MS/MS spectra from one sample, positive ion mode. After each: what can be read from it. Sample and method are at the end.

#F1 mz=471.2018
95.048 8% (C6H7O+); 99.044 6% (C5H7O2+); 131.066 6%; 143.084 6%; 162.067 10%; 225.083 5%; 233.090 5%; 249.112 6% (C14H17O4+); 253.172 5%; 259.168 5% (C17H23O2+); 261.112 8% (C15H17O4+); 309.147 100% (C20H21O3+ loss of C6H10O5); 310.153 41%; 347.172 6%; 468.284 9%; 469.241 8%; 469.282 10%; 471.201 8% (precursor)
Call: Ion formula probably C26H31O8+. RT = 3.9 min

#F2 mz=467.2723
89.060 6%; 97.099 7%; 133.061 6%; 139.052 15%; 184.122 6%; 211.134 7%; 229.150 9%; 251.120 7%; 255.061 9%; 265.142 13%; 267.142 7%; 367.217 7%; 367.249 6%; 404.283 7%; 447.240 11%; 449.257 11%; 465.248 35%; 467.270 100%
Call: Low-mass fragments fit 89.060 C4H9O2+. Often a marker: 89.060 (polyethylene glycol unit); isomers are possible. RT = 3.9 min

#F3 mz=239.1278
95.047 7%; 105.037 15%; 123.075 7%; 157.101 2%; 159.113 8%; 163.074 100% (C10H11O2+ loss of C3H8O2); 163.954 4%; 164.075 13%; 173.089 5%; 193.089 5%; 193.165 6%; 194.192 9%; 207.102 7% (C12H15O3+ loss of CH4O); 221.116 6% (C13H17O3+ loss of H2O); 221.156 4%
Call: Likely formula C13H18O4 ([M+H]+, ion C13H19O4+). A better scan would help confirm this. RT = 4.0 min.
Ranked candidates for C13H18O4 [M+H]+: 1-(2-hydroxypropoxy)propan-2-yl benzoate, CC(O)COCC(C)OC(=O)c1ccccc1 0.17; 1-(1-hydroxypropan-2-yloxy)propan-2-yl benzoate, CC(CO)OCC(C)OC(=O)c1ccccc1 0.08; 2-(2-hydroxypropoxy)propyl benzoate, CC(O)COC(C)COC(=O)c1ccccc1 0.08; 3-(3-hydroxypropoxy)propyl benzoate, O=C(OCCCOCCCO)c1ccccc1 0.05; 2-(1-hydroxypropan-2-yloxy)propyl benzoate, CC(CO)OC(C)COC(=O)c1ccccc1 0.04; none of these 0.58

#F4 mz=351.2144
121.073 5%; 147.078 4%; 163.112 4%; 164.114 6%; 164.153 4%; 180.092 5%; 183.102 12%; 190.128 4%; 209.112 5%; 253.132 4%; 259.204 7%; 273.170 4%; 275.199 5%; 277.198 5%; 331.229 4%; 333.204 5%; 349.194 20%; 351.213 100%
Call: Ion formula probably C20H31O5+. A better scan would help confirm this. RT = 4.0 min

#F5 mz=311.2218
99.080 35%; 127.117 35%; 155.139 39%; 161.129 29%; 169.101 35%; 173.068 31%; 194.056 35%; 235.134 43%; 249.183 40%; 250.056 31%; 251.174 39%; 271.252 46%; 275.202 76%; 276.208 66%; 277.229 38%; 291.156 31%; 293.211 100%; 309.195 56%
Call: Ion formula probably C18H31O4+. Much of the strong signal is not assigned to this ion. RT = 4.0 min

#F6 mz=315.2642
107.080 2%; 149.058 5%; 191.152 2%; 197.054 2%; 199.170 2%; 212.200 100% (C13H26NO+ loss of C4H9NO2); 213.204 11%; 219.177 2%
Call: [M+H]+ of C17H34N2O3; best candidate, uncertain: carboxymethyl-[3-(decanoylamino)propyl]-dimethylazanium, CCCCCCCCCC(=O)NCCC[N+](C)(C)CC(=O)O. A better scan would help confirm this. RT = 4.0 min.
Ranked candidates for C17H35N2O3 [M+H]+: carboxymethyl-[3-(decanoylamino)propyl]-dimethylazanium, CCCCCCCCCC(=O)NCCC[N+](C)(C)CC(=O)O 0.68; none of these 0.32

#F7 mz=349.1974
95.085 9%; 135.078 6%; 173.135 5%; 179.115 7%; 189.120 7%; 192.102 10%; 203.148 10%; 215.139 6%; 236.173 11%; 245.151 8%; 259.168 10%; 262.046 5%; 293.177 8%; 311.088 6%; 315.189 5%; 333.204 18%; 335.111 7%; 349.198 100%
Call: Ion formula probably C20H29O5+. A better scan would help confirm this. RT = 4.1 min

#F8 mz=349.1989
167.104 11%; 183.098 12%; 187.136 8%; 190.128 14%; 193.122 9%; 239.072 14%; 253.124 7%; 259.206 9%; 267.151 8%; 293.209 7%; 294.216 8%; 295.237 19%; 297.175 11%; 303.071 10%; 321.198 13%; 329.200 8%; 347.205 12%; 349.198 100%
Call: Ion formula probably C20H29O5+. A better scan would help confirm this. Much of the strong signal is not assigned to this ion. RT = 4.1 min

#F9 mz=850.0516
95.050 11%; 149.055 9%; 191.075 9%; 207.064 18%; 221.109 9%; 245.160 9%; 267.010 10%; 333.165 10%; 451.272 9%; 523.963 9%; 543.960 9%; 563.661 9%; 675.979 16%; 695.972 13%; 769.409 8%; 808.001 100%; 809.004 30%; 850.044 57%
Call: Neutral losses: C3H6 to 808.001. Low-mass fragments fit 95.050 C6H7O+. RT = 4.1 min

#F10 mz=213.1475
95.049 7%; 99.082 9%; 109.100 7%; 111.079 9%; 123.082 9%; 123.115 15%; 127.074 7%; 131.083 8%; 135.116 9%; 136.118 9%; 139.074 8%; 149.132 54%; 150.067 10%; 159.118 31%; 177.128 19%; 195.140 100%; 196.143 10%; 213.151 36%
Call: The ion is C12H21O3+. A better scan would help confirm this. RT = 4.1 min

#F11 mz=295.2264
97.098 4%; 113.096 6% (C7H13O+ loss of C11H18O2); 125.096 4% (C8H13O+ loss of C10H18O2); 133.102 4% (C10H13+ loss of C8H18O3); 145.100 5% (C11H13+ loss of C7H18O3); 151.112 11% (C10H15O+ loss of C8H16O2); 152.116 4%; 161.131 5%; 163.110 7%; 165.129 11%; 171.102 11% (C9H15O3+ loss of C9H16); 173.133 4%; 179.139 8%; 189.112 18%; 231.213 6%; 277.215 100% (C18H29O2+ loss of H2O); 278.219 25%; 295.228 86% (precursor)
Call: Likely formula C18H30O3 ([M+H]+, ion C18H31O3+). RT = 4.2 min

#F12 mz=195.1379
81.069 9% (C6H9+ loss of C6H10O2); 91.053 43% (C7H7+ loss of C5H12O2); 93.070 11% (C7H9+ loss of C5H10O2); 97.066 17% (C6H9O+ loss of C6H10O); 112.084 5%; 117.065 8%; 121.068 10%; 131.085 9% (C10H11+ loss of C2H8O2); 134.109 8%; 135.080 14% (C9H11O+ loss of C3H8O); 135.115 13%; 137.056 10%; 149.132 71% (C11H17+ loss of CH2O2); 159.111 30%; 177.134 12%; 178.129 15%; 195.138 100% (precursor)
Call: Likely formula C12H18O2 ([M+H]+, ion C12H19O2+). RT = 4.2 min.
Ranked candidates for C12H18O2 [M+H]+: Cnidilide, CCCCC1OC(=O)C2C=CCCC12 0.17; 8-[(Z)-pent-2-enyl]-2-oxabicyclo[3.2.1]octan-3-one, CCC=CCC1C2CCC1OC(=O)C2 0.10; 10-methyl-7-oxatricyclo[6.3.1.04,12]dodecan-6-one, CC1CC2CCC3CC(=O)OC(C1)C32 0.09; 3-butyl-5,6,7,7a-tetrahydro-3H-2-benzofuran-1-one, CCCCC1OC(=O)C2CCCC=C12 0.08; none of these 0.56

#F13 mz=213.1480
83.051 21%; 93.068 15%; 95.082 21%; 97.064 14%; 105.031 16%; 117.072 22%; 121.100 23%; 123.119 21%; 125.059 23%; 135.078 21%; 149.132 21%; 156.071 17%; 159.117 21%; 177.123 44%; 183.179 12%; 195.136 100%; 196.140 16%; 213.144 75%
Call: Neutral losses: 3 H2O to 159.117, CH2O2 + H2O to 149.132. RT = 4.2 min

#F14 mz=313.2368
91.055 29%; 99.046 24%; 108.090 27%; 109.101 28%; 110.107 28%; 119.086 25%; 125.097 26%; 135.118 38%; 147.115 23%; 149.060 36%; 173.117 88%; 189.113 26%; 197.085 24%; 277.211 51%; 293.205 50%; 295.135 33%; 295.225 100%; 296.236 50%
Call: Likely formula C18H32O4 ([M+H]+, ion C18H33O4+). RT = 4.2 min

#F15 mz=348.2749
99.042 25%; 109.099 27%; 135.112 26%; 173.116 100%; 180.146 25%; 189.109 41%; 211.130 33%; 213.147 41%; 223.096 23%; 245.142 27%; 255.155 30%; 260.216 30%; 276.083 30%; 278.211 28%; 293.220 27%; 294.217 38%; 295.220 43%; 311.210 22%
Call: Ion formula probably C18H38NO5+. Much of the strong signal is not assigned to this ion. RT = 4.2 min

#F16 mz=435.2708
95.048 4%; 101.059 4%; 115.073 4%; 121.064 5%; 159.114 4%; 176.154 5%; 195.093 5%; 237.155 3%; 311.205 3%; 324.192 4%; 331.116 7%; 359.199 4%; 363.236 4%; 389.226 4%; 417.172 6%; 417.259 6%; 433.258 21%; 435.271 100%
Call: Neutral losses: H2O to 417.259. RT = 4.2 min

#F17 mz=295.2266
95.048 24% (C6H7O+); 99.079 25% (C6H11O+ loss of C12H20O2); 114.094 14%; 127.076 25% (C7H11O2+ loss of C11H20O); 133.073 13%; 151.115 14%; 164.120 13%; 167.102 14%; 173.136 18%; 189.114 34%; 195.137 17% (C12H19O2+ loss of C6H12O); 257.241 14%; 271.100 14%; 276.200 15%; 277.156 13%; 277.214 100% (C18H29O2+ loss of H2O); 291.033 18%; 295.226 39% (precursor)
Call: The ion is C18H31O3+. RT = 4.2 min

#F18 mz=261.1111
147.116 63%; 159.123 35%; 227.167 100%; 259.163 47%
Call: Ion formula probably C13H18NaO4+. A better scan would help confirm this. RT = 4.2 min

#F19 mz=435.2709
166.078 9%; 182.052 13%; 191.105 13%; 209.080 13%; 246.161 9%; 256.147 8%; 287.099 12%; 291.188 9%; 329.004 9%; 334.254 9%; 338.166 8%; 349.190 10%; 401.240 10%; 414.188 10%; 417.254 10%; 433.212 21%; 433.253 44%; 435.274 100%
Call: Ion formula probably C25H39O6+. A better scan would help confirm this. RT = 4.2 min

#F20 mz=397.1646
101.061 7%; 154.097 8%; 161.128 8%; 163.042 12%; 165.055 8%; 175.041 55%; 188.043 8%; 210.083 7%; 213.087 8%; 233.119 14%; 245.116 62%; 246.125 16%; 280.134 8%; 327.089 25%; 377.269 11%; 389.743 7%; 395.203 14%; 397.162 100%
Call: Ion formula probably C23H25O6+. A better scan would help confirm this. RT = 4.2 min

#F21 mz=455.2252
97.066 3%; 131.077 3%; 171.107 2%; 177.088 3% (C9H14NaO2+); 185.117 2%; 211.088 5%; 211.128 2%; 212.096 3%; 227.056 2%; 239.125 67% (C11H20NaO4+); 240.129 4%; 245.140 8% (C12H21O5+); 267.118 7% (C12H20NaO5+ loss of C9H16O4); 355.201 3%; 401.262 2%; 419.246 2%; 453.236 6%; 455.225 100% (precursor)
Call: Ion formula probably C21H36NaO9+. RT = 4.3 min

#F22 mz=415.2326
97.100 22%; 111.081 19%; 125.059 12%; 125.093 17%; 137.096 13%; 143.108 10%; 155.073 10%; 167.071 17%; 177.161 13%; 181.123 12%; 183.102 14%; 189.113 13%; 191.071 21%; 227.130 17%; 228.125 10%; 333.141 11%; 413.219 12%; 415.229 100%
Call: Ion formula probably C21H35O8+. Possibly formed in the source. RT = 4.3 min

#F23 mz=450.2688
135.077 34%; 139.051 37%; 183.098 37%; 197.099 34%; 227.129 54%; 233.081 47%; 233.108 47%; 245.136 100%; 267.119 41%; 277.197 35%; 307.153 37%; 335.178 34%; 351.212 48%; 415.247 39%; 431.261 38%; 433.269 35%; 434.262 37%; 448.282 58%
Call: The ion is C21H40NO9+. A better scan would help confirm this. Much of the strong signal is not assigned to this ion. RT = 4.3 min

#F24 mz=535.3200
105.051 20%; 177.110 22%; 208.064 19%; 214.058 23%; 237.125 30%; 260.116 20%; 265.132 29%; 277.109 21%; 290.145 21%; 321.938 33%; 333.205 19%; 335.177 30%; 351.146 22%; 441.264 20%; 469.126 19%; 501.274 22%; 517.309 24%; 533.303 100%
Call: Neutral losses: H2O to 517.309. RT = 4.3 min

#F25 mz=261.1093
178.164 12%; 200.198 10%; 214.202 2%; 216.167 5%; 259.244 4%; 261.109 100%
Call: Ion formula probably C13H18NaO4+. A better scan would help confirm this. RT = 4.3 min

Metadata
Organism or sample type: Homo sapiens
Mass spectrometer: maXis
Preparation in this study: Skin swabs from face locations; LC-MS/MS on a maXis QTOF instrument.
Time: day 1, 24 hours after first use
Treatment: Colgate facial cleanser
Material: facial skin swab
Title: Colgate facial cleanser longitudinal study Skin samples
